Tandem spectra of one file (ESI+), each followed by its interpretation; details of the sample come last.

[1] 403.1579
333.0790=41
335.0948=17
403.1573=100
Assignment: Tentatively C=CC(C)(C)OC1OC(COC2OCC(O)(CO)C2O)C(O)C(O)C1O or a related isomer (C16H28O10, [M+Na]+). Confidence 0.64. Elutes at 3.5 min.
Ranked candidates for C16H28O10 [M+Na]+: C=CC(C)(C)OC1OC(COC2OCC(O)(CO)C2O)C(O)C(O)C1O 0.40; Prenyl apiosyl-(1->6)-glucoside, CC(C)=CCOC1OC(COC2OCC(O)(CO)C2O)C(O)C(O)C1O 0.04; not listed 0.56
Fragment ions: 333.0790 C11H18NaO10+ (loss of C5H10); 335.0948 C11H20NaO10+ (loss of C5H8); 403.1573 C16H28NaO10+ (precursor)

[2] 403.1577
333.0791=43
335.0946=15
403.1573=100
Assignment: Tentative composition C16H28NaO10+. Confidence 0.76. Elutes at 3.5 min.
Fragment ions: 333.0791 C11H18NaO10+ (loss of C5H10); 335.0946 C11H20NaO10+ (loss of C5H8); 403.1573 C16H28NaO10+ (precursor)

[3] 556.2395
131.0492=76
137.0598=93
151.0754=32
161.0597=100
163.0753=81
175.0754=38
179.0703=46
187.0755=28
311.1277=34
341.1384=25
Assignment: Tentatively COc1cc(C(OC2OC(CO)C(O)C(O)C2O)C(CO)Oc2ccc(C=CCO)cc2OC)ccc1O or a related isomer (C26H34O12, [M+NH4]+). Confidence 0.53. Elutes at 3.5 min.
Ranked candidates for C26H34O12 [M+NH4]+: Citrusin A, COc1cc(C=CCO)ccc1OC(CO)C(O)c1ccc(OC2OC(CO)C(O)C(O)C2O)c(OC)c1 0.30; COc1ccc(C(OC2OC(CO)C(O)C(O)C2O)C(CO)Oc2ccc(C=CCO)cc2OC)cc1O 0.13; COc1cc(C(OC2OC(CO)C(O)C(O)C2O)C(CO)Oc2ccc(C=CCO)cc2OC)ccc1O 0.11; COc1cc(C(O)C(CO)Oc2ccc(C=CCOC3OC(CO)C(O)C(O)C3O)cc2OC)ccc1O 0.07; COc1cc(C(O)C(COC2OC(CO)C(O)C(O)C2O)Oc2ccc(C=CCO)cc2OC)ccc1O 0.07; not listed 0.32
Fragment ions: 131.0492 C9H7O+; 137.0598 C8H9O2+; 151.0754 C9H11O2+; 161.0597 C10H9O2+; 163.0753 C10H11O2+; 175.0754 C11H11O2+; 179.0703 C10H11O3+; 187.0755 C12H11O2+

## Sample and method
Organism: Squamellaria kajewskii
Mass spectrometer: Orbitrap Fusion
Material: leaf
Setting: botanical garden, adult live plants
Study: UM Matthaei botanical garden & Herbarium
